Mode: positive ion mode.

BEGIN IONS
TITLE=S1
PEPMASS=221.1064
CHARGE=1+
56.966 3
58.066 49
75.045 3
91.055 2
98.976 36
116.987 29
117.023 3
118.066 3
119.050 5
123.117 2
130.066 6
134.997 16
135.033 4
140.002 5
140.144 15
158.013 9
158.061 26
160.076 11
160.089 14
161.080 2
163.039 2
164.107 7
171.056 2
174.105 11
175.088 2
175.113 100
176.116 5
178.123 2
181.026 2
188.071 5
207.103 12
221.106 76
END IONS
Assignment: Fragments with one fitting formula: 140.144 C9H18N+, 130.066 C9H8N+, 58.066 C3H8N+. Retention 1.9 min.

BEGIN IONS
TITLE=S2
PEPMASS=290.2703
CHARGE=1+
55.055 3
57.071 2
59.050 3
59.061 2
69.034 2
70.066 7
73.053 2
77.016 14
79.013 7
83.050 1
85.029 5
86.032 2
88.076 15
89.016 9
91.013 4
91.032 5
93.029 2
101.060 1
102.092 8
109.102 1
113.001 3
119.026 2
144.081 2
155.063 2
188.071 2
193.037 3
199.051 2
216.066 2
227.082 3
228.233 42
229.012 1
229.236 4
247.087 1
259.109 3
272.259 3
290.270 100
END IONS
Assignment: [M+H]+ of C16H35NO3; probably 2-[decyl-[2-(2-hydroxyethoxy)ethyl]amino]ethanol, CCCCCCCCCCN(CCO)CCOCCO or a near isomer. (p = 0.73). Retention 2.0 min.
Peaks: m/z 290.270 precursor | m/z 272.259 C16H34NO2+ (loss of H2O) | m/z 228.233 C14H30NO+ (loss of C2H6O2) | m/z 102.092 C5H12NO+ | m/z 88.076 C4H10NO+ | m/z 85.029 C4H5O2+ | m/z 70.066 C4H8N+ | m/z 59.050 C3H7O+ | m/z 57.071 C4H9+ | m/z 55.055 C4H7+
Possible structures for C16H35NO3 [M+H]+ (probability): 2-[decyl-[2-(2-hydroxyethoxy)ethyl]amino]ethanol, CCCCCCCCCCN(CCO)CCOCCO: 73% | something else: 27%

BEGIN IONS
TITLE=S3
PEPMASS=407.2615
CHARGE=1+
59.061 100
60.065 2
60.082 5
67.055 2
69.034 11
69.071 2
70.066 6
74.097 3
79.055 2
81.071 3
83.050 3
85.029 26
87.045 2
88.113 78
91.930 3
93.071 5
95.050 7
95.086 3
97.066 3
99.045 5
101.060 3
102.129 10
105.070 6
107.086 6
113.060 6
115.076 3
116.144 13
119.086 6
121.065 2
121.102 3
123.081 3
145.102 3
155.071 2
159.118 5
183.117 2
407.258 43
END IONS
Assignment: Fragments with one fitting formula: 119.086 C9H11+, 116.144 C7H18N+, 107.086 C8H11+, 105.070 C8H9+, 102.129 C6H16N+, 93.071 C7H9+, 88.113 C5H14N+, 85.029 C4H5O2+, 70.066 C4H8N+, 60.082 C3H10N+, 59.061 C2H7N2+. Retention 1.9 min.

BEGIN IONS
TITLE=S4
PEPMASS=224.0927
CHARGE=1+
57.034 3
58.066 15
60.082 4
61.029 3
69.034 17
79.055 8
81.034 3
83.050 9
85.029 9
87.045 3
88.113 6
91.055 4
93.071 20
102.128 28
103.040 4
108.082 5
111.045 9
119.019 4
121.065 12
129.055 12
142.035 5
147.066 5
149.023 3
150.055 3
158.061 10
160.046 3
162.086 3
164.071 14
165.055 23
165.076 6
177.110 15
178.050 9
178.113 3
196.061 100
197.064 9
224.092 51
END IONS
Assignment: Tentative composition C11H14NO4+. (p = 0.76). Retention 1.9 min.
Peaks: m/z 224.092 precursor | m/z 196.061 C9H10NO4+ (loss of C2H4) | m/z 178.050 C9H8NO3+ (loss of C2H6O) | m/z 165.055 C9H9O3+ (loss of C2H5NO) | m/z 164.071 C9H10NO2+ (loss of C2H4O2) | m/z 158.061 C10H8NO+ (loss of CH6O3) | m/z 147.066 C6H11O4+ (loss of C5H3N) | m/z 129.055 C6H9O3+ (loss of C5H5NO) | m/z 121.065 C8H9O+ | m/z 111.045 C6H7O2+ | m/z 108.082 C7H10N+ | m/z 103.040 C4H7O3+ | m/z 93.071 C7H9+ | m/z 91.055 C7H7+ | m/z 85.029 C4H5O2+ | m/z 83.050 C5H7O+ | m/z 79.055 C6H7+ | m/z 69.034 C4H5O+ | m/z 60.082 C3H10N+ | m/z 58.066 C3H8N+

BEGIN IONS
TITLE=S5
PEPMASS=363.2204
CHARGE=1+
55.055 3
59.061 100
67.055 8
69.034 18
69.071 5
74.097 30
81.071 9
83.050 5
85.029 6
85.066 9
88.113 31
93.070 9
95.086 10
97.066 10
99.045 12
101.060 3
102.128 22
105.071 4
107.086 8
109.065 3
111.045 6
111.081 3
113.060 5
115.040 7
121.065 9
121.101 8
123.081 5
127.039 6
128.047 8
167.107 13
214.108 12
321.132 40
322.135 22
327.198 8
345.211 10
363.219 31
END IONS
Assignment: Tentative composition C21H31O5+. Some main peaks are unassigned, so the spectrum may be mixed. Retention 1.9 min.

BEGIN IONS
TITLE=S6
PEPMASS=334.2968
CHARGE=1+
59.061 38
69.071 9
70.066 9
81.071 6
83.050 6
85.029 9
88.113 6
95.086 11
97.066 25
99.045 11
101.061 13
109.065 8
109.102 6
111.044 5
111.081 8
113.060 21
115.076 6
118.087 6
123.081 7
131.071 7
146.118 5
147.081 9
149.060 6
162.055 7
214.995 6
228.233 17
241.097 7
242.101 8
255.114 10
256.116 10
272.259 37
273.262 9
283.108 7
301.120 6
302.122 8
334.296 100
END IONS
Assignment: Tentative composition C18H40NO4+. This scan alone may not settle the call. (p = 0.83). Retention 1.9 min.
Peaks: m/z 334.296 precursor | m/z 272.259 C16H34NO2+ (loss of C2H6O2) | m/z 228.233 C14H30NO+ | m/z 146.118 C7H16NO2+ | m/z 131.071 C6H11O3+ | m/z 123.081 C8H11O+ | m/z 118.087 C5H12NO2+ | m/z 115.076 C6H11O2+ | m/z 113.060 C6H9O2+ | m/z 111.081 C7H11O+ | m/z 111.044 C6H7O2+ | m/z 109.102 C8H13+ | m/z 109.065 C7H9O+ | m/z 101.061 C5H9O2+ | m/z 99.045 C5H7O2+ | m/z 97.066 C6H9O+ | m/z 95.086 C7H11+ | m/z 88.113 C5H14N+ | m/z 85.029 C4H5O2+ | m/z 83.050 C5H7O+ | m/z 81.071 C6H9+ | m/z 70.066 C4H8N+ | m/z 69.071 C5H9+

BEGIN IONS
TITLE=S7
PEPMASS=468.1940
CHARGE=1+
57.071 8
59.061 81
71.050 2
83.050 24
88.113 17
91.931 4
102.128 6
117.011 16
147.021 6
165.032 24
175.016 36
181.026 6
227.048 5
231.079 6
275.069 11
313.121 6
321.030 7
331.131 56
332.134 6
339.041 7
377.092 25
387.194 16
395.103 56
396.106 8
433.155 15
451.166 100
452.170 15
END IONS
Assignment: Tentative formulas, best first: C20H30N5O6S+ (93% of fragment height). Fragments with one fitting formula: 102.128 C6H16N+, 88.113 C5H14N+, 59.061 C2H7N2+, 57.071 C4H9+. Retention 1.9 min.

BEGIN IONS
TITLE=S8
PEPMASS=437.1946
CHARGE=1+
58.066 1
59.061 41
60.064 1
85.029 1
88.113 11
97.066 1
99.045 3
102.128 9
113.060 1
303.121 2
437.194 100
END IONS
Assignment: Fragments with one fitting formula: 102.128 C6H16N+, 88.113 C5H14N+, 59.061 C2H7N2+. Retention 1.9 min.

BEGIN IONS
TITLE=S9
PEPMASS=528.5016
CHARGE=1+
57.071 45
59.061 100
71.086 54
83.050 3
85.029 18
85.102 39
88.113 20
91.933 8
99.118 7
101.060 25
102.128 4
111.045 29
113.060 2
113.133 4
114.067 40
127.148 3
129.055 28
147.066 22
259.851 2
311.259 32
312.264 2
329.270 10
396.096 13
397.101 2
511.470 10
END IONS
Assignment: Likely formula C32H62O4 ([M+NH4]+, ion C32H66NO4+). Class: Fatty Acyls. (p = 0.89). Retention 1.9 min.
Peaks: m/z 329.270 C19H37O4+ | m/z 147.066 C6H11O4+ | m/z 129.055 C6H9O3+ | m/z 113.133 C8H17+ | m/z 111.045 C6H7O2+ | m/z 101.060 C5H9O2+ | m/z 99.118 C7H15+ | m/z 85.102 C6H13+ | m/z 85.029 C4H5O2+ | m/z 71.086 C5H11+ | m/z 57.071 C4H9+
Possible structures for C32H62O4 [M+NH4]+ (probability): bis(11-methyldodecyl) hexanedioate, CC(C)CCCCCCCCCCOC(=O)CCCCC(=O)OCCCCCCCCCCC(C)C: 16% | ditridecyl hexanedioate, CCCCCCCCCCCCCOC(=O)CCCCC(=O)OCCCCCCCCCCCCC: 12% | something else: 72%

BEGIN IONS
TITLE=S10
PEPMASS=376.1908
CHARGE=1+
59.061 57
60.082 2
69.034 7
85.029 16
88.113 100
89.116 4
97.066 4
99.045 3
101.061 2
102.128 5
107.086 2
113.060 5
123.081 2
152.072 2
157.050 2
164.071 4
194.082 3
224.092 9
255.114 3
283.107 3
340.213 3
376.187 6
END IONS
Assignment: Tentative formulas, best first: C16H30N3O5S+ (90% of fragment height). Fragments with one fitting formula: 88.113 C5H14N+, 85.029 C4H5O2+, 59.061 C2H7N2+. Retention 1.9 min.

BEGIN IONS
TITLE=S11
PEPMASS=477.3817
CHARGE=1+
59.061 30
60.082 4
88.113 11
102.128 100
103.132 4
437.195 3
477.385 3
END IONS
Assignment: Tentative formulas, best first: C27H49N4O3+ (78% of fragment height); C32H49N2O+ (78% of fragment height). Fragments with one fitting formula: 102.128 C6H16N+, 88.113 C5H14N+, 59.061 C2H7N2+. Retention 2.0 min.

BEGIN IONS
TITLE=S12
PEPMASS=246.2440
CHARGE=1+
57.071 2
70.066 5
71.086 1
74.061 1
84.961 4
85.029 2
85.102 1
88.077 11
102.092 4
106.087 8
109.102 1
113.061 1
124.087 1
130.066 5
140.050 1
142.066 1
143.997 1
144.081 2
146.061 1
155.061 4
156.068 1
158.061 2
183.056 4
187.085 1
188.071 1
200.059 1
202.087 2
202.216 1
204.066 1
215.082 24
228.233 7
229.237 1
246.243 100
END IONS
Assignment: Composition C14H32NO2+; not identified further. This scan alone may not settle the call. Retention 1.9 min.

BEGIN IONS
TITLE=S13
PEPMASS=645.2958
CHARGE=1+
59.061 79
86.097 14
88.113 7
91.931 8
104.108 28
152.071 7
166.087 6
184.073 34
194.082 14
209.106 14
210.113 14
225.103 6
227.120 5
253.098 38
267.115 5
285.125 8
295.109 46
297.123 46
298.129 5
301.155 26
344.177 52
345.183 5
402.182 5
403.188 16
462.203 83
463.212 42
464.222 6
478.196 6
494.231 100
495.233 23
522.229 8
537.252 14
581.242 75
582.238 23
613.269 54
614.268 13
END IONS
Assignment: Neutral losses: CH4O to 613.269. Fragments with one fitting formula: 104.108 C5H14NO+, 88.113 C5H14N+, 86.097 C5H12N+, 59.061 C2H7N2+. Retention 1.9 min.

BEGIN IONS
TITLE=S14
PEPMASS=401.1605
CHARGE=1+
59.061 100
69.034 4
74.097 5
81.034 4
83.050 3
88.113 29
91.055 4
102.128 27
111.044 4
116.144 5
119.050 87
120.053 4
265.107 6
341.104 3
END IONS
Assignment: Likely formula C22H24O7 ([M+H]+, ion C22H25O7+). Some main peaks are unassigned, so the spectrum may be mixed. Retention 1.9 min.

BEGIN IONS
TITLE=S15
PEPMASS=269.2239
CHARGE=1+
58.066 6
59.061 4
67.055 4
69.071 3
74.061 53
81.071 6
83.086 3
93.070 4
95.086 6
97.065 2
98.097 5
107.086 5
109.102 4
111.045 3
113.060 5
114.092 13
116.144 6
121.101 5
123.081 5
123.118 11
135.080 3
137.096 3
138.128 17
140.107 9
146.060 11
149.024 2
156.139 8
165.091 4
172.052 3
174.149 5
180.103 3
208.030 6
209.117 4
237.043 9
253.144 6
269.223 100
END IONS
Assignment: Tentative formulas, best first: C15H29N2O2+ (87% of fragment height). Fragments with one fitting formula: 123.118 C9H15+, 116.144 C7H18N+, 109.102 C8H13+, 107.086 C8H11+, 98.097 C6H12N+, 95.086 C7H11+, 93.070 C7H9+, 83.086 C6H11+, 81.071 C6H9+, 74.061 C3H8NO+, 69.071 C5H9+, 67.055 C5H7+, 59.061 C2H7N2+, 58.066 C3H8N+. Retention 1.9 min.

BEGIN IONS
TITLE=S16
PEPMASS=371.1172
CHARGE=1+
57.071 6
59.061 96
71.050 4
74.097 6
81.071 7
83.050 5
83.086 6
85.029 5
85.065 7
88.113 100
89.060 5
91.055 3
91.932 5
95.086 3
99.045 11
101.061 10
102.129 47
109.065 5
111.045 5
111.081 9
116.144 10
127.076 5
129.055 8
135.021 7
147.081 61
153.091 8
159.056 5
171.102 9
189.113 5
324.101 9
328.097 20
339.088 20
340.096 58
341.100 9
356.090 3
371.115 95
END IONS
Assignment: Fragments with one fitting formula: 116.144 C7H18N+, 102.129 C6H16N+, 89.060 C4H9O2+, 88.113 C5H14N+, 83.086 C6H11+, 81.071 C6H9+, 74.097 C4H12N+, 59.061 C2H7N2+, 57.071 C4H9+. Retention 1.9 min.

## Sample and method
Species: Homo sapiens
MS platform: Q-Exactive
Preparation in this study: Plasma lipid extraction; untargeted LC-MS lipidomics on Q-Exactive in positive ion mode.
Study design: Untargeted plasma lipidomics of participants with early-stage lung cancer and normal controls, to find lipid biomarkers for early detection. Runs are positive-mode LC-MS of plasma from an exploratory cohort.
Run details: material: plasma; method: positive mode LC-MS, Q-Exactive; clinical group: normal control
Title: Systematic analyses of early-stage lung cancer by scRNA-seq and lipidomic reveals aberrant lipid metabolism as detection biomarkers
